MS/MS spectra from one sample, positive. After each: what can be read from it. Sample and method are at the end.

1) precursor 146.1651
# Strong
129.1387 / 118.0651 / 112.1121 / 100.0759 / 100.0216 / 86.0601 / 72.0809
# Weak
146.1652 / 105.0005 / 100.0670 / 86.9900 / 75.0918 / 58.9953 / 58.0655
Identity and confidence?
[M+H]+ of C7H19N3, probably spermidine, NCCCCNCCCN. RT 388 s.

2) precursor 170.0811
# Strong
152.0707 [C8H10NO2+ (loss of H2O)] / 134.0601 [C8H8NO+ (loss of 2 H2O)]
# Weak
170.0805 [precursor] / 153.0655 / 124.0866 / 124.0758 [C7H10NO+ (loss of CH2O2)] / 110.0599
What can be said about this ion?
[M+H]+ of C8H11NO3; best candidate, uncertain: pyridoxine, Cc1ncc(CO)c(CO)c1O. Class: Pyridines and derivatives. Estimated probability 0.57. RT 396 s.
Ranked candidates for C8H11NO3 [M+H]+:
  pyridoxine, Cc1ncc(CO)c(CO)c1O, p=57%
  not listed, p=43%

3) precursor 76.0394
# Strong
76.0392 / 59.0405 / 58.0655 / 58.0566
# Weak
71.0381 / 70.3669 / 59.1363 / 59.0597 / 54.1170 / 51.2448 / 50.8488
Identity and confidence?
Composition C2H6NO2+; not identified further. Some main peaks are unassigned, so the spectrum may be mixed. RT 398 s.

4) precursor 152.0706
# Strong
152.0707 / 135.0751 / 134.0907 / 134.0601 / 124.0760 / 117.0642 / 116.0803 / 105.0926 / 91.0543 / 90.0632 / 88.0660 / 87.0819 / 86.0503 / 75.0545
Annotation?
Ion C8H10NO2+, likely [M+H]+ of C8H9NO2; structure open. RT 384 s.

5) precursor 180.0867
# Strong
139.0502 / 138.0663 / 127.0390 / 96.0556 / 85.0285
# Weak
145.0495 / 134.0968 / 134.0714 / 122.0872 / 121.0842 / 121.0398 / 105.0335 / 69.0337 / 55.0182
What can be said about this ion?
Composition C6H14NO5+; not identified further. Some main peaks are unassigned, so the spectrum may be mixed. RT 423 s.

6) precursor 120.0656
# Strong
113.9862 / 103.0544 / 102.0551 [C4H8NO2+ (loss of H2O)] / 93.0700 / 92.9602 / 74.0602 [C3H8NO+ (loss of CH2O2)] / 72.0810 / 56.0497 [C3H6N+ (loss of CH2O2 + H2O)]
Annotation?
[M+H]+ of C4H9NO3; best candidate, uncertain: threonine, CC(O)C(N)C(=O)O. Class: Carboxylic acids and derivatives. Estimated probability 0.54. RT 379 s.
Ranked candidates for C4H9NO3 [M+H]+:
  threonine, CC(O)C(N)C(=O)O, p=54%
  Homoserine, NC(CCO)C(=O)O, p=6%
  not listed, p=40%

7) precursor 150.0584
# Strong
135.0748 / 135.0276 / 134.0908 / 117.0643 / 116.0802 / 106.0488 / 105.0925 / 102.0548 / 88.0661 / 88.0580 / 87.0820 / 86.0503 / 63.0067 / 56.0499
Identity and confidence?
[M+H]+ of C5H11NO2S; best candidate, uncertain: Methionine, CSCCC(N)C(=O)O. Some main peaks are unassigned, so the spectrum may be mixed. RT 437 s.

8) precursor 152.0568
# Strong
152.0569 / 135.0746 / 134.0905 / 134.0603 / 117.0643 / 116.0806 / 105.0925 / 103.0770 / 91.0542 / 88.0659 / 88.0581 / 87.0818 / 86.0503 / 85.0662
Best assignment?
Tentative composition C5H6N5O+. The call may need more than this one scan. Some main peaks are unassigned, so the spectrum may be mixed. RT 381 s.

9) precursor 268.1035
# Strong
250.1720 / 250.1279 / 148.1137 / 136.0619 [C5H6N5+ (loss of C5H8O4)] / 130.0654
# Weak
222.1269 / 208.0796 / 164.0193 / 145.0493 [C6H9O4+ (loss of C4H5N5)] / 141.0022 / 137.0456 / 120.0808 [C8H10N+ (loss of C2H4N4O4)] / 104.1068 / 60.0810 [C3H10N+]
What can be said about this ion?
Tentatively Adenosine, Nc1ncnc2c1ncn2C1OC(CO)C(O)C1O or a related isomer (C10H13N5O4, [M+H]+). This scan alone may not settle the call. Estimated probability 0.52. RT 394 s.
Ranked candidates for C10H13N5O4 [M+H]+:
  Adenosine, Nc1ncnc2c1ncn2C1OC(CO)C(O)C1O, p=47%
  not listed, p=53%

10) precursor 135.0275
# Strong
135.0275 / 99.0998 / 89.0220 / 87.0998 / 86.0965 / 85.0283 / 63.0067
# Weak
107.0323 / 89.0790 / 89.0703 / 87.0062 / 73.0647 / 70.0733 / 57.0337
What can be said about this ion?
Mass differences fit CH2O2 to 89.0220. Fragments with one fitting formula: 85.0283 C4H5O2+, 57.0337 C3H5O+. No formula scored well. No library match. RT 418 s.

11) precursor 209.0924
# Strong
174.0556 [C10H8NO2+ (loss of H2O + NH3)] / 146.0602 [C9H8NO+ (loss of CH5NO2)] / 136.0760 [C8H10NO+ (*CC(=O)c1ccccc1N)] / 122.0878 / 121.0843 / 120.0809 [C8H10N+ (loss of C2H3NO3)] / 120.0443 [C7H6NO+ (*C(=O)c1ccccc1N)] / 118.0651 [C8H8N+ (loss of C2H5NO3)] / 94.0652 [C6H8N+ (*c1ccccc1N)] / 59.0495 [C3H7O+ (loss of C7H6N2O2)]
# Weak
150.0550 [C8H8NO2+ (loss of C2H5NO)] / 103.0753 / 89.0597 [C4H9O2+ (loss of C6H4N2O)] / 74.0238 [C2H4NO2+ (loss of C8H9NO)]
What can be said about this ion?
[M+H]+ of C10H12N2O3, probably Kynurenine, Nc1ccccc1C(=O)CC(N)C(=O)O. Class: Organooxygen compounds. Estimated probability 0.84. RT 387 s.
Ranked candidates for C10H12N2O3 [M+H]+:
  Kynurenine, Nc1ccccc1C(=O)CC(N)C(=O)O, p=84%
  not listed, p=16%

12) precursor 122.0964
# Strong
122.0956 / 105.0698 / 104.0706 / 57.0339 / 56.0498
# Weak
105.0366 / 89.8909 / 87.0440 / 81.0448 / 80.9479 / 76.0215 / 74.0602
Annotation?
Composition C8H12N+; not identified further. RT 427 s.

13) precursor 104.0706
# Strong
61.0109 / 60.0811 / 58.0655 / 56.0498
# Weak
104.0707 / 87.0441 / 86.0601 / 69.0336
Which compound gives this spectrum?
Ion C4H10NO2+, likely [M+H]+ of C4H9NO2; structure open. RT 427 s.

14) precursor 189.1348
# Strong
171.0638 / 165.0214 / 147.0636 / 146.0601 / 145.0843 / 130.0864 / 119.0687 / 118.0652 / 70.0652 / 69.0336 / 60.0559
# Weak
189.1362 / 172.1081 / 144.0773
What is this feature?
Tentative composition C7H17N4O2+. Some main peaks are unassigned, so the spectrum may be mixed. RT 385 s.

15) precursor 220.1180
# Strong
202.1080 [C9H16NO4+ (loss of H2O)] / 174.1311 / 130.1137 / 130.0500 [C5H8NO3+ (loss of C4H10O2)] / 124.0758 [C7H10NO+ (loss of C2H8O4)] / 118.0686 / 106.0685 / 105.0605 / 98.0238 [C4H4NO2+ (loss of C5H14O3)] / 90.0550 [C3H8NO2+ (loss of C6H10O3)] / 85.0649 [C5H9O+ (loss of C4H9NO4)] / 84.0444 [C4H6NO+ (loss of C5H12O4)] / 72.0445 [C3H6NO+ (loss of C6H12O4)] / 69.0701 [C5H9+ (loss of C4H9NO5)]
Annotation?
Composition C9H18NO5+; not identified further. Estimated probability 1.00. RT 404 s.

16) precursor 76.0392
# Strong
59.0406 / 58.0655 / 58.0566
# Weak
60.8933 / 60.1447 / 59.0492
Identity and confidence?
Composition C2H6NO2+; not identified further. This scan alone may not settle the call. Some main peaks are unassigned, so the spectrum may be mixed. RT 412 s.

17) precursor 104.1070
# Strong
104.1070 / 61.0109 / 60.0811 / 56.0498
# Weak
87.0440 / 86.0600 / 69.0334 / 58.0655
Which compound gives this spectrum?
Composition C5H14NO+; not identified further. RT 429 s.

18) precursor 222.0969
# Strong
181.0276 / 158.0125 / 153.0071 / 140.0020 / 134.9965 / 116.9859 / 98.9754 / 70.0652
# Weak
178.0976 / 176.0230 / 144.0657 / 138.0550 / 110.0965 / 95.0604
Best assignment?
Tentative composition C8H16NO6+. This scan alone may not settle the call. Some main peaks are unassigned, so the spectrum may be mixed. RT 412 s.

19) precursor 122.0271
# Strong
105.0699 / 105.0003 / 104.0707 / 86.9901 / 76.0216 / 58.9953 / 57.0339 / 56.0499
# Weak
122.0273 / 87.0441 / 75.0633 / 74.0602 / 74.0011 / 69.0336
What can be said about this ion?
Composition C3H8NO2S+; not identified further. RT 398 s.

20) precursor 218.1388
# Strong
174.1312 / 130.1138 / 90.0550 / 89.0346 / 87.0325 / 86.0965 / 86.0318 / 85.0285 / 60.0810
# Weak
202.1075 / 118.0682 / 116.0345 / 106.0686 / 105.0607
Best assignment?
Composition C10H20NO4+; not identified further. RT 417 s.

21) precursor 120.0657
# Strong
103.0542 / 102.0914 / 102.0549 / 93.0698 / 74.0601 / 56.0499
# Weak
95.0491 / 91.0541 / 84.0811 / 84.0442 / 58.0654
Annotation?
Ion C4H10NO3+, likely [M+H]+ of C4H9NO3; structure open. RT 406 s.

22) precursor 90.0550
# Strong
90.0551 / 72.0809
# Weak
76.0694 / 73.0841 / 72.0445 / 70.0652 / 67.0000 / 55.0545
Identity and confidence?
Composition C3H8NO2+; not identified further. Some main peaks are unassigned, so the spectrum may be mixed. RT 419 s.

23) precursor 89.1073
# Strong
72.0808 [C4H10N+ (loss of NH3)] / 72.0445
Best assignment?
Tentatively Putrescine, NCCCCN or a related isomer (C4H12N2, [M+H]+). Class: Organonitrogen compounds. Estimated probability 0.62. RT 410 s.
Ranked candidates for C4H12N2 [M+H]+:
  Putrescine, NCCCCN, p=46%
  not listed, p=54%

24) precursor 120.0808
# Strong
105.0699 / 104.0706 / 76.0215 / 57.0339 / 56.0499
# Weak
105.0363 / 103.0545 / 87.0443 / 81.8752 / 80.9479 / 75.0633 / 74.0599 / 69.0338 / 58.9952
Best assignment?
Tentative composition C8H10N+. May be an in-source fragment. RT 394 s.

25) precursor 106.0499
# Strong
89.0508 / 88.0757 / 88.0394 [C3H6NO2+ (loss of H2O)] / 70.0653 / 62.0514 / 60.0447 [C2H6NO+ (loss of CH2O2)] / 59.0599
# Weak
89.0420 / 88.0670 / 88.0580 / 77.0701 / 71.0405 / 70.0289
Identity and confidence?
[M+H]+ of C3H7NO3, probably SERINE, NC(CO)C(=O)O. Class: Carboxylic acids and derivatives. Estimated probability 0.72. RT 414 s.
Ranked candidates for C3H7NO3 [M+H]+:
  SERINE, NC(CO)C(=O)O, p=72%
  not listed, p=28%

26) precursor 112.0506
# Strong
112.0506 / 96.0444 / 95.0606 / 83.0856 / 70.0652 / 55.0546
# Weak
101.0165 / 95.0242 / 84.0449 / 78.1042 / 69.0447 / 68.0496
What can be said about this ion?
Ion C4H6N3O+, likely [M+H]+ of C4H5N3O; structure open. RT 375 s.

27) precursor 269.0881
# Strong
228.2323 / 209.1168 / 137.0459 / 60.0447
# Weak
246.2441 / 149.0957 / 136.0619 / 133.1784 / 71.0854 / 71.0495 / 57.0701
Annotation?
Mass differences fit C5H8O4 to 137.0459. Fragments with one fitting formula: 137.0459 C5H5N4O+, 71.0854 C5H11+, 60.0447 C2H6NO+, 57.0701 C4H9+. No formula scored well. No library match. RT 383 s.

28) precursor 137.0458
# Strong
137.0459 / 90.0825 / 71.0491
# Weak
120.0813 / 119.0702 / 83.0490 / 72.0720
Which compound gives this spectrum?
Tentative composition C5H5N4O+. The call may need more than this one scan. RT 390 s.

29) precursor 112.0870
# Strong
112.0870 [precursor] / 96.0444 / 95.0605 [C5H7N2+ (loss of NH3)] / 95.0239 / 83.0855 / 70.0653 [C4H8N+ (loss of CH2N2)] / 68.0495 [C4H6N+ (loss of CH4N2)] / 55.0547 [C4H7+ (loss of CH3N3)]
# Weak
95.0352 / 88.0309 / 84.0807 / 69.0448 [C3H5N2+ (loss of C2H5N)] / 67.0543
What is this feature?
Ion C5H10N3+, likely [M+H]+ of C5H9N3; structure open. Estimated probability 0.94. RT 420 s.
Ranked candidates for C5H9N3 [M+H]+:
  2,5-dihydropyrrole-1-carboximidamide, N=C(N)N1CC=CC1, p=23%
  5-imino-3,4-dihydro-2H-pyridin-6-amine, N=C1CCCN=C1N, p=13%
  6-methyl-4,5-dihydropyrimidin-2-amine, CC1=NC(N)=NCC1, p=7%
  not listed, p=57%

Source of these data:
Organism: Mus musculus
Instrument: Q Exactive
Study design: Metabolomics of mouse bone marrow-derived macrophages grown with fully carbon-13 labeled glucose, in a study of hexokinase.
This injection: method: Q Exactive; 13C6-glucose labelling; material: bone marrow-derived macrophages
Project: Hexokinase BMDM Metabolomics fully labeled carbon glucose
Keywords: Hexokinase
Accession: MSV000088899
